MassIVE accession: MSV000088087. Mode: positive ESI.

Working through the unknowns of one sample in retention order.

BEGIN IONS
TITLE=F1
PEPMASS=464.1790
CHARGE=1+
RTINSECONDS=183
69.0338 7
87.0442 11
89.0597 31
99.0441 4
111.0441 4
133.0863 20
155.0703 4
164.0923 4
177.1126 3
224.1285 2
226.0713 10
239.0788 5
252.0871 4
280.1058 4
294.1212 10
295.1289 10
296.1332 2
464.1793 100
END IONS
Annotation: Ion C23H27N3NaO6+, likely [M+Na]+ of C23H27N3O6; structure open. Another ion of the same compound would help confirm this.
Annotated peaks: 69.0338 C4H5O+ | 87.0442 C4H7O2+ | 99.0441 C5H7O2+ | 111.0441 C6H7O2+ | 155.0703 C8H11O3+ | 164.0923 C6H14NO4+ | 224.1285 C12H18NO3+ | 226.0713 C10H12NO5+ | 239.0788 C12H12N2NaO2+ | 252.0871 C12H14NO5+ | 280.1058 C14H15N3NaO2+ (loss of C9H12O4) | 294.1212 C15H17N3NaO2+ (loss of C8H10O4) | 295.1289 C14H19N2O5+ (loss of C9H8NNaO) | 464.1793 C23H27N3NaO6+ precursor

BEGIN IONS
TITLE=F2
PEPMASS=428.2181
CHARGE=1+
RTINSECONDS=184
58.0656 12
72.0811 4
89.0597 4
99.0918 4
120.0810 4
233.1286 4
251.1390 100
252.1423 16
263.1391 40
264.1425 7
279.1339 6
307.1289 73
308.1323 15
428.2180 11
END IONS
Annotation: Ion C23H30N3O5+, likely [M+H]+ of C23H29N3O5; structure open.
Annotated peaks: 58.0656 C3H8N+ | 72.0811 C4H10N+ | 120.0810 C8H10N+ | 251.1390 C13H19N2O3+ (loss of C10H11NO2) | 263.1391 C14H19N2O3+ (loss of C9H11NO2) | 279.1339 C14H19N2O4+ (loss of C9H11NO) | 307.1289 C15H19N2O5+ (loss of C8H11N) | 428.2180 C23H30N3O5+ precursor

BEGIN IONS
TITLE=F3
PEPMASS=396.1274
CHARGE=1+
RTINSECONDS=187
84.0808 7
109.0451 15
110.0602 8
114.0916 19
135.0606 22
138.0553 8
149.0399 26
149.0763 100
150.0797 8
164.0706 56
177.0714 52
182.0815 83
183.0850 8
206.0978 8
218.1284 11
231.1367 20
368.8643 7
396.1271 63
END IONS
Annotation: By mass alone: 138.0553 C7H8NO2+, 114.0916 C6H12NO+, 110.0602 C6H8NO+, 84.0808 C5H10N+. No formula scored well. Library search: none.

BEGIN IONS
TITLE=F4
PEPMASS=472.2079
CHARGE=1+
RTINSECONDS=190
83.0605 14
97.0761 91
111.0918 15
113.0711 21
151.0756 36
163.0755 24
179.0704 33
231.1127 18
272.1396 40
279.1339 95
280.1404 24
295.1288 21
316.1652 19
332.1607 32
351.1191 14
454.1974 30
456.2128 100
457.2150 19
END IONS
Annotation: Ion C24H30N3O7+, likely [M+H]+ of C24H29N3O7; structure open.
Annotated peaks: 83.0605 C4H7N2+ | 97.0761 C5H9N2+ | 111.0918 C6H11N2+ | 113.0711 C5H9N2O+ | 151.0756 C9H11O2+ | 163.0755 C10H11O2+ | 179.0704 C10H11O3+ | 231.1127 C13H15N2O2+ | 272.1396 C15H18N3O2+ | 279.1339 C14H19N2O4+ (loss of C10H11NO3) | 280.1404 C11H22NO7+ (loss of C13H8N2) | 295.1288 C14H19N2O5+ (loss of C10H11NO2) | 316.1652 C17H22N3O3+ (loss of C7H8O4) | 332.1607 C17H22N3O4+ (loss of C7H8O3) | 351.1191 C16H19N2O7+ (loss of C8H11N) | 454.1974 C24H28N3O6+ (loss of H2O)

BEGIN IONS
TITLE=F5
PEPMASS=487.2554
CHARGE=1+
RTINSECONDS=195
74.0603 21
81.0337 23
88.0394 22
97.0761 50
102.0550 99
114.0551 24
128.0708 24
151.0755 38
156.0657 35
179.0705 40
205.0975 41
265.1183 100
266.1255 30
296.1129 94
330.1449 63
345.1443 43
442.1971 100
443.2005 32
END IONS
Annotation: Losses from the precursor: C2H7N to 442.1971. By mass alone: 156.0657 C7H10NO3+, 151.0755 C9H11O2+, 128.0708 C6H10NO2+, 114.0551 C5H8NO2+, 102.0550 C4H8NO2+, 97.0761 C5H9N2+, 88.0394 C3H6NO2+, 81.0337 C5H5O+, 74.0603 C3H8NO+. Formula candidates: C25H35N4O6+, score 0.25. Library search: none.

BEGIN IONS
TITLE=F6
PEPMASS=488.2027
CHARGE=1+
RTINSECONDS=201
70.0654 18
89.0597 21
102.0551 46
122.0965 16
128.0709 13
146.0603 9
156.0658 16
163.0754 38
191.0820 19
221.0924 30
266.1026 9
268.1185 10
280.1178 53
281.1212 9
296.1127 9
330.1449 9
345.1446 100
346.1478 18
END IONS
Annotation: Formula candidates: C24H30N3O8+, score 0.52. Top candidate: [M+H]+ of C24H29N3O8. Assuming C24H30N3O8+: main product ions: 345.1446 C18H21N2O5+, 330.1449 C17H20N3O4+, 296.1127 C14H18NO6+, 280.1178 C14H18NO5+, 268.1185 C13H18NO5+, 266.1026 C13H16NO5+, 221.0924 C11H13N2O3+, 191.0820 C10H11N2O2+, 163.0754 C10H11O2+, 156.0658 C7H10NO3+, 146.0603 C9H8NO+, 128.0709 C6H10NO2+, 122.0965 C8H12N+, 102.0551 C4H8NO2+, 89.0597 C4H9O2+, 70.0654 C4H8N+. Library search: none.

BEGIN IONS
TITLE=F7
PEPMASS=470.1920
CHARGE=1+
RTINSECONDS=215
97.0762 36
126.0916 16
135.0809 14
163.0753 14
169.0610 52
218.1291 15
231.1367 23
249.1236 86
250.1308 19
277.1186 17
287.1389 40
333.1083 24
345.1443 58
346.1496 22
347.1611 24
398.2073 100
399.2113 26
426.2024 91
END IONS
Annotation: Losses from the precursor: CO2 to 426.2024. Formula candidates: C24H28N3O7+, score 0.60. Top candidate: [M+H]+ of C24H27N3O7. Assuming C24H28N3O7+: peaks explained: 426.2024 C23H28N3O5+, 398.2073 C22H28N3O4+, 347.1611 C18H23N2O5+, 345.1443 C18H21N2O5+, 333.1083 C16H17N2O6+, 287.1389 C16H19N2O3+, 277.1186 C14H17N2O4+, 249.1236 C13H17N2O3+, 218.1291 C12H16N3O+, 169.0610 C7H9N2O3+, 163.0753 C10H11O2+, 135.0809 C9H11O+, 126.0916 C7H12NO+, 97.0762 C5H9N2+. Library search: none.

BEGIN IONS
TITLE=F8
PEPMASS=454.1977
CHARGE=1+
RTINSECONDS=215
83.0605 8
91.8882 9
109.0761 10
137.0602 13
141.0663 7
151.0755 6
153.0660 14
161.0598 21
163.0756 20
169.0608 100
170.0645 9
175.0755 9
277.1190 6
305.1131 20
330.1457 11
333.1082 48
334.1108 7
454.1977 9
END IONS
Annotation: By mass alone: 169.0608 C7H9N2O3+, 153.0660 C7H9N2O2+, 151.0755 C9H11O2+, 141.0663 C6H9N2O2+, 137.0602 C8H9O2+, 109.0761 C6H9N2+, 83.0605 C4H7N2+. Formula candidates: C24H28N3O6+, score 0.38. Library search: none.
